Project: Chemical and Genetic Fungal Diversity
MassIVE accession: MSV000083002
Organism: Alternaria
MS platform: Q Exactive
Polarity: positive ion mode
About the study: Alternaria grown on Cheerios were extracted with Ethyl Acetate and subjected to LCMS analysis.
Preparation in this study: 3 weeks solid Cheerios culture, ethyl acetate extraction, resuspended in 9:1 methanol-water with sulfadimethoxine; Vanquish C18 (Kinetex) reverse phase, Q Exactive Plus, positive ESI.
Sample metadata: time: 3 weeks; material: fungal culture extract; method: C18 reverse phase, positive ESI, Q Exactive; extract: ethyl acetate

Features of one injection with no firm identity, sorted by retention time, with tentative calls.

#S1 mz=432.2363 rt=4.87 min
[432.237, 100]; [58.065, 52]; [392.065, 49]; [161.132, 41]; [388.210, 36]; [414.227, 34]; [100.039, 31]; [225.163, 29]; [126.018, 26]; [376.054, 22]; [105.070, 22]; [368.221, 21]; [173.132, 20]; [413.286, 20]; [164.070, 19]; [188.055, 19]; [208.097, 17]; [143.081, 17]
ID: Ion C24H34NO6+, likely [M+H]+ of C24H33NO6; structure open. Estimated probability 0.83.
Annotated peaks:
- m/z 58.065 C3H8N+
- m/z 100.039 C4H6NO2+
- m/z 105.070 C8H9+
- m/z 126.018 C5H4NO3+
- m/z 161.132 C12H17+
- m/z 164.070 C9H10NO2+
- m/z 173.132 C13H17+
- m/z 188.055 C7H10NO5+
- m/z 208.097 C11H14NO3+
- m/z 225.163 C17H21+
- m/z 368.221 C23H30NO3+ loss of CH2O2 + H2O
- m/z 388.210 C22H30NO5+ loss of C2H4O
- m/z 414.227 C24H32NO5+ loss of H2O
- m/z 432.237 precursor

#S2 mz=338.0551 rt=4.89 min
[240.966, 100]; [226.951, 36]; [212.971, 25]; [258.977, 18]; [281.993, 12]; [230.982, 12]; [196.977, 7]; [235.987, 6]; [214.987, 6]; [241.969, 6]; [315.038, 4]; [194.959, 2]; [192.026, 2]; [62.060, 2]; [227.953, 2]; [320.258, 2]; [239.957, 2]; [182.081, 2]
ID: Likely inorganic or metal-containing ion. Estimated probability 0.80.

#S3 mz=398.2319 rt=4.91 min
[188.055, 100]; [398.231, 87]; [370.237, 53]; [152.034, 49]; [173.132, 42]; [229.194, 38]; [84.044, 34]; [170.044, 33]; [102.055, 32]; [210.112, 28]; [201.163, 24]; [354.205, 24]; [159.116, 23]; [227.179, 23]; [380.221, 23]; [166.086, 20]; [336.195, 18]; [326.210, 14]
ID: Ion C24H32NO4+, likely [M+H]+ of C24H31NO4; structure open. Likely class: Pyrrolines. Estimated probability 0.91.
Chance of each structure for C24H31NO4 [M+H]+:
- Altercrasin E, CC=CC1C=C2C=CC3CC(C)CCC3C2(C)C(=O)C12C(=O)NC(C(C)O)C2=O (0.15)
- CC=CC=CC1C=CC2CC(C)C=CC2C1(C)C(O)=C1C(=O)NC(C(C)O)C1=O (in silico) (0.10)
- other (0.75)
Annotated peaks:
- m/z 84.044 C4H6NO+
- m/z 102.055 C4H8NO2+
- m/z 152.034 C7H6NO3+
- m/z 159.116 C12H15+
- m/z 166.086 C9H12NO2+
- m/z 170.044 C7H8NO4+
- m/z 173.132 C13H17+
- m/z 201.163 C15H21+
- m/z 210.112 C11H16NO3+
- m/z 227.179 C17H23+
- m/z 229.194 C17H25+
- m/z 326.210 C21H28NO2+ loss of C3H4O2
- m/z 336.195 C22H26NO2+ loss of C2H6O2
- m/z 354.205 C22H28NO3+ loss of C2H4O
- m/z 370.237 C23H32NO3+ loss of CO
- m/z 380.221 C24H30NO3+ loss of H2O
- m/z 398.231 precursor

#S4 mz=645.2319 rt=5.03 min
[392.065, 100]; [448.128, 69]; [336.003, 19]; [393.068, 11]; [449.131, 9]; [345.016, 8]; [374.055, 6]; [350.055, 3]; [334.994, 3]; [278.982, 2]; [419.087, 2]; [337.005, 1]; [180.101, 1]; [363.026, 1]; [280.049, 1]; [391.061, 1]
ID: Tentative composition C33H39O13+. The selected precursor is its M+2 isotope peak.

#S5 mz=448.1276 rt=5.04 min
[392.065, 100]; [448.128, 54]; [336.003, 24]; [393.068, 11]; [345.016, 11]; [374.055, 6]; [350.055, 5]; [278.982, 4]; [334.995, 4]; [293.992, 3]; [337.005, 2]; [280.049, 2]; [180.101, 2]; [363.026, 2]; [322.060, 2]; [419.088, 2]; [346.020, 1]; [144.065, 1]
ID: Likely metal adduct ion. Estimated probability 0.50.

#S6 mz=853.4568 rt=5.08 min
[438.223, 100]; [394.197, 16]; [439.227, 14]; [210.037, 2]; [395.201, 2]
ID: Tentative composition C48H66N2NaO10+. Another ion of the same compound would help confirm this. Estimated probability 0.76.
Annotated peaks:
- m/z 394.197 C22H29NNaO4+
- m/z 438.223 C24H33NNaO5+

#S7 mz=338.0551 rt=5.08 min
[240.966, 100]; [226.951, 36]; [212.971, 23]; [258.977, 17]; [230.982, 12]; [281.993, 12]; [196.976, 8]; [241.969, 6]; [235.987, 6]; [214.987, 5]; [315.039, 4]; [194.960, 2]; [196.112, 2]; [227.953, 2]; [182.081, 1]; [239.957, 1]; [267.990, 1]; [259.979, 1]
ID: Likely inorganic or metal-containing ion. Estimated probability 0.80.

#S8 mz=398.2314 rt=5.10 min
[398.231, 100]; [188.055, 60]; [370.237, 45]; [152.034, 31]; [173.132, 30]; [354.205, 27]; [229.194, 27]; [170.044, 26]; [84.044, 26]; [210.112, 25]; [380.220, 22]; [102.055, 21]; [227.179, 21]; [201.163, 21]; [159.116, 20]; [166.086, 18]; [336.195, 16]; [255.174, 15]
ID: Ion C24H32NO4+, likely [M+H]+ of C24H31NO4; structure open. Likely class: Pyrrolines. Estimated probability 0.90.
Chance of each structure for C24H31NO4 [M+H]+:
- Altercrasin E, CC=CC1C=C2C=CC3CC(C)CCC3C2(C)C(=O)C12C(=O)NC(C(C)O)C2=O (0.15)
- CC=CC=CC1C=CC2CC(C)C=CC2C1(C)C(O)=C1C(=O)NC(C(C)O)C1=O (in silico) (0.10)
- other (0.75)
Annotated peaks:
- m/z 84.044 C4H6NO+
- m/z 102.055 C4H8NO2+
- m/z 152.034 C7H6NO3+
- m/z 159.116 C12H15+
- m/z 166.086 C9H12NO2+
- m/z 170.044 C7H8NO4+
- m/z 173.132 C13H17+
- m/z 201.163 C15H21+
- m/z 210.112 C11H16NO3+
- m/z 227.179 C17H23+
- m/z 229.194 C17H25+
- m/z 255.174 C18H23O+
- m/z 336.195 C22H26NO2+ loss of C2H6O2
- m/z 354.205 C22H28NO3+ loss of C2H4O
- m/z 370.237 C23H32NO3+ loss of CO
- m/z 380.220 C24H30NO3+ loss of H2O
- m/z 398.231 precursor

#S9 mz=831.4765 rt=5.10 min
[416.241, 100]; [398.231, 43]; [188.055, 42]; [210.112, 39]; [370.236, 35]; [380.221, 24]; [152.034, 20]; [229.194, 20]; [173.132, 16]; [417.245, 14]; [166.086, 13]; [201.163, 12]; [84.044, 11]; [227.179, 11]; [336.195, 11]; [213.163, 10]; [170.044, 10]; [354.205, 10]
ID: Tentative composition C48H67N2O10+. Estimated probability 0.81.
Annotated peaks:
- m/z 84.044 C4H6NO+
- m/z 152.034 C7H6NO3+
- m/z 166.086 C9H12NO2+
- m/z 170.044 C7H8NO4+
- m/z 173.132 C13H17+
- m/z 188.055 C7H10NO5+
- m/z 201.163 C15H21+
- m/z 210.112 C11H16NO3+
- m/z 213.163 C16H21+
- m/z 227.179 C17H23+
- m/z 229.194 C17H25+
- m/z 336.195 C22H26NO2+
- m/z 354.205 C22H28NO3+
- m/z 370.236 C23H32NO3+
- m/z 380.221 C24H30NO3+
- m/z 398.231 C24H32NO4+
- m/z 416.241 C24H34NO5+

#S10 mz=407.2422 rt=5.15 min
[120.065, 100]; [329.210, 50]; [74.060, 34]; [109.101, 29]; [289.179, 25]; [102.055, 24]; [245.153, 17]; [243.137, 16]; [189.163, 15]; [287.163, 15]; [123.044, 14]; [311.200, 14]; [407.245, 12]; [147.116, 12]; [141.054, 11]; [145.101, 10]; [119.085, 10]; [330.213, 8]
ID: Ion C23H35O6+, likely [M+H]+ of C23H34O6; structure open. Estimated probability 0.96.
Annotated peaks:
- m/z 109.101 C8H13+
- m/z 119.085 C9H11+
- m/z 123.044 C7H7O2+
- m/z 141.054 C7H9O3+
- m/z 145.101 C11H13+
- m/z 147.116 C11H15+
- m/z 189.163 C14H21+
- m/z 243.137 C16H19O2+
- m/z 245.153 C16H21O2+
- m/z 287.163 C18H23O3+
- m/z 289.179 C18H25O3+
- m/z 311.200 C21H27O2+ loss of C2H8O4
- m/z 329.210 C21H29O3+ loss of C2H6O3
- m/z 407.245 precursor

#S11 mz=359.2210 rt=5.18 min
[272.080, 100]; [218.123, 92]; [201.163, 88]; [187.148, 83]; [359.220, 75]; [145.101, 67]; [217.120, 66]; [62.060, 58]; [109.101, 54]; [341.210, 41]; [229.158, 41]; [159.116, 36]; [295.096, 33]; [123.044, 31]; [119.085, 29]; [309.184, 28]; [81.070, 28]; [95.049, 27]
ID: Composition C22H31O4+; not identified further. Estimated probability 1.00.
Annotated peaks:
- m/z 81.070 C6H9+
- m/z 95.049 C6H7O+
- m/z 109.101 C8H13+
- m/z 119.085 C9H11+
- m/z 123.044 C7H7O2+
- m/z 145.101 C11H13+
- m/z 159.116 C12H15+
- m/z 187.148 C14H19+
- m/z 201.163 C15H21+
- m/z 229.158 C16H21O+
- m/z 309.184 C21H25O2+ loss of CH6O2
- m/z 341.210 C22H29O3+ loss of H2O
- m/z 359.220 precursor

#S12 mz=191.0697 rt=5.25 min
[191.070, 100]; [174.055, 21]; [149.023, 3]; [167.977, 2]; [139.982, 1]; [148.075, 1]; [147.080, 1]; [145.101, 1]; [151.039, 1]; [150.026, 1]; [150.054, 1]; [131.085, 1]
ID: Composition C11H11O3+; not identified further. A better scan would help confirm this.

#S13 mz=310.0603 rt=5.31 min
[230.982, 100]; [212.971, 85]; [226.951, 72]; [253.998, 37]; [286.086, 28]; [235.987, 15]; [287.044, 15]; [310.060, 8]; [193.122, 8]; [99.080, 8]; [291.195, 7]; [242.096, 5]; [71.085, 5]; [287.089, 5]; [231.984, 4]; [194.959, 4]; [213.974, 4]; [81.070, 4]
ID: Likely inorganic or metal-containing ion. Estimated probability 0.80.

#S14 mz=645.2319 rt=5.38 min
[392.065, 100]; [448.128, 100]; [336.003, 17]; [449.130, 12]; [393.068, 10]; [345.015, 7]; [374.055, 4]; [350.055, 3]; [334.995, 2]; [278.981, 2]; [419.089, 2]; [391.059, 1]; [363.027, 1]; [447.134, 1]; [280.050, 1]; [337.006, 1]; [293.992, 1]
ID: Tentative composition C33H39O13+. The selected precursor is its M+2 isotope peak.

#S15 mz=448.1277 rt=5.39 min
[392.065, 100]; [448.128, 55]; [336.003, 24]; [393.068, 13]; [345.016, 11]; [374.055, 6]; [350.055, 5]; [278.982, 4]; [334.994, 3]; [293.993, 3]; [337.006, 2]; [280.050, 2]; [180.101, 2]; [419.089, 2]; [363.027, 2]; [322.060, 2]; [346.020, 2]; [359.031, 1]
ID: Likely metal adduct ion. Estimated probability 0.50.

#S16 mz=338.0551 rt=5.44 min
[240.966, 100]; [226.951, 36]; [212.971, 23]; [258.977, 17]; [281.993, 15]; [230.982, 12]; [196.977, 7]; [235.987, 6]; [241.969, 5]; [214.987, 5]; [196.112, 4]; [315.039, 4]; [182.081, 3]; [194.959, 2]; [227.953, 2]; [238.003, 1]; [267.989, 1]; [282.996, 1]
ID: Likely inorganic or metal-containing ion. Estimated probability 0.80.

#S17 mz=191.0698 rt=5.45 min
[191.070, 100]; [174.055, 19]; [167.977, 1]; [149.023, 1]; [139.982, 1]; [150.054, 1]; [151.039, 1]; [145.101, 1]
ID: Composition C11H11O3+; not identified further. A better scan would help confirm this.

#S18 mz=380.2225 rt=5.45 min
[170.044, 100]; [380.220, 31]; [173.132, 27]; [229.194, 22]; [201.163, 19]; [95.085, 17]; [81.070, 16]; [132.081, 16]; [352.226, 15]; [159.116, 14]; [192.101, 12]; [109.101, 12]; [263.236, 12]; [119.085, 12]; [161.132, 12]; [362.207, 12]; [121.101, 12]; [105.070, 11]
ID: Tentative composition C24H30NO3+. A better scan would help confirm this. Estimated probability 0.61.
Annotated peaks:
- m/z 81.070 C6H9+
- m/z 95.085 C7H11+
- m/z 105.070 C8H9+
- m/z 109.101 C8H13+
- m/z 119.085 C9H11+
- m/z 121.101 C9H13+
- m/z 132.081 C9H10N+
- m/z 159.116 C12H15+
- m/z 161.132 C12H17+
- m/z 173.132 C13H17+
- m/z 192.101 C11H14NO2+
- m/z 201.163 C15H21+
- m/z 229.194 C17H25+
- m/z 352.226 C23H30NO2+ loss of CO
- m/z 380.220 precursor

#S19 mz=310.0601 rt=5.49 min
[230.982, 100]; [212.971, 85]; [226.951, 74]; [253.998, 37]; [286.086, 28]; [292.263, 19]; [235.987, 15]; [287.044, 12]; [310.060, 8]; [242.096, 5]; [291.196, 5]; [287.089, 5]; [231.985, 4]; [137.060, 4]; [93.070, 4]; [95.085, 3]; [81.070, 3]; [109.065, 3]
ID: Likely inorganic or metal-containing ion. Estimated probability 0.80.

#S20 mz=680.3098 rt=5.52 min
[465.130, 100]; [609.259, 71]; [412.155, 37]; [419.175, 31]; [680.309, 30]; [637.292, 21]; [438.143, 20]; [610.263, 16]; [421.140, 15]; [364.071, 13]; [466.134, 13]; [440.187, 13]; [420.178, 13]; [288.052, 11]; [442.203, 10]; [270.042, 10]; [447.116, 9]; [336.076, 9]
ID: Not annotated.

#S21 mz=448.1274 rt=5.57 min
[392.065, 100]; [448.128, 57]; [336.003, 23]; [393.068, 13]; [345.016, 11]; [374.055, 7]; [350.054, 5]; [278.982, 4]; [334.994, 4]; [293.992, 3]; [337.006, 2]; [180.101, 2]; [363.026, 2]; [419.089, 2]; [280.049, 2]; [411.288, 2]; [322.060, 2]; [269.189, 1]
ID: Likely metal adduct ion. Estimated probability 0.50.

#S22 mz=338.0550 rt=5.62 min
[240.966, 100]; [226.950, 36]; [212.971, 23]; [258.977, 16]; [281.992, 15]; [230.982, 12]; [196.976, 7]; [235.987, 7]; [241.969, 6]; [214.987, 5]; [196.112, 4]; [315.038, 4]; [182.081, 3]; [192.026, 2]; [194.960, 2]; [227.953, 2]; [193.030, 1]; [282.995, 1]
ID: Likely inorganic or metal-containing ion. Estimated probability 0.80.

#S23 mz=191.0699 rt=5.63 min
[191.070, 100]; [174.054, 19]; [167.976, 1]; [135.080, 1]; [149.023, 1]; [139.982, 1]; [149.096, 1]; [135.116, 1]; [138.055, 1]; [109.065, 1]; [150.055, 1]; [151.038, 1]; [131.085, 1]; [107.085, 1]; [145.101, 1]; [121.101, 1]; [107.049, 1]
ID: Reads as calcium adduct ion (CaC5H15N2O3+). Estimated probability 0.74.

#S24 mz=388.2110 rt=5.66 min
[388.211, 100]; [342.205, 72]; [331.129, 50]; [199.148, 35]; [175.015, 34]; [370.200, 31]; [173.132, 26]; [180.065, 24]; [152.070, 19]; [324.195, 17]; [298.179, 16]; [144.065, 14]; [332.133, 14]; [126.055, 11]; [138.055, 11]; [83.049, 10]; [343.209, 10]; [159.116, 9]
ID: Ion C22H30NO5+, likely [M+H]+ of C22H29NO5; structure open. Estimated probability 0.80.
Annotated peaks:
- m/z 83.049 C5H7O+
- m/z 126.055 C6H8NO2+
- m/z 138.055 C7H8NO2+
- m/z 144.065 C6H10NO3+
- m/z 152.070 C8H10NO2+
- m/z 159.116 C12H15+
- m/z 173.132 C13H17+
- m/z 180.065 C9H10NO3+
- m/z 199.148 C15H19+
- m/z 298.179 C19H24NO2+ loss of C3H6O3
- m/z 324.195 C21H26NO2+ loss of CH2O2 + H2O
- m/z 342.205 C21H28NO3+ loss of CH2O2
- m/z 370.200 C22H28NO4+ loss of H2O
- m/z 388.211 precursor

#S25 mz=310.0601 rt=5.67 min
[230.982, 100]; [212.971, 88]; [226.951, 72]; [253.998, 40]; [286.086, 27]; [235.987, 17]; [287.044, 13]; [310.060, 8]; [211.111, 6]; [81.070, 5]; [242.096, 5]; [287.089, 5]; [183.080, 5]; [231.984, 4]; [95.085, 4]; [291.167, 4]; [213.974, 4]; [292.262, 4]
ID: Likely inorganic or metal-containing ion. Estimated probability 0.80.
